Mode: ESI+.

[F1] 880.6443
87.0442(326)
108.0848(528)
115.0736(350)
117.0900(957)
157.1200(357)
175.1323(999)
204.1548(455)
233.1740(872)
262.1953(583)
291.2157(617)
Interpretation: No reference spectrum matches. Formula: undetermined. Low-mass fragments fit 87.0442 C4H7O2+. Eluted at 9.3 min.

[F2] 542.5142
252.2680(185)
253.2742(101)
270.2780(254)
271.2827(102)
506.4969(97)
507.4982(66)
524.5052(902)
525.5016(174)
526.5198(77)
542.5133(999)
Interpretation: Ion formula C33H68NO4+; adduct and structure open. This scan alone may not settle the call. Eluted at 9.4 min.

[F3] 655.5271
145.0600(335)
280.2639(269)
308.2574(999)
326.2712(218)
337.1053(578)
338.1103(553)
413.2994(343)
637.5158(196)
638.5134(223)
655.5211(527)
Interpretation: [M+H]+ of C37H70N2O7; a weak lead is NAGlySer 15:0/17:0, CCCCCCCCCCCCCCC(=O)OC(CCCCCCCC)CCCCCCCC(=O)NCC(=O)NC(CO)C(=O)O or something close to it. This scan alone may not settle the call. (p = 0.67). Eluted at 9.4 min.
Candidates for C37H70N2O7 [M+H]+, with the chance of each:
- CC(C)CCCCCCCCCCCC(=O)OC(CCCCCCCCCCCC(C)C)CC(=O)NCC(=O)NC(CO)C(=O)O 0.16
- NAGlySer 15:0/17:0, CCCCCCCCCCCCCCC(=O)OC(CCCCCCCC)CCCCCCCC(=O)NCC(=O)NC(CO)C(=O)O 0.14
- CCCC(C)CCCCCCCCCC(CC(=O)NCC(=O)NC(CO)C(=O)O)OC(=O)CCCCCCCCCCCC(C)C 0.05
- CCCCCCCCCCCCCCCC(=O)OC(CCCCCCCCCCCCCC)C(=O)NCC(=O)NC(CO)C(=O)O 0.03
- something else 0.62

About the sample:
Organism or sample type: Homo sapiens
Instrument: maXis
Study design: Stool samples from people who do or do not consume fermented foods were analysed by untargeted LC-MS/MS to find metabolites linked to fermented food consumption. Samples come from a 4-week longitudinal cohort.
Material: feces
Study: Danone fermentation study
Tags: fecal, fermentation, fermented foods
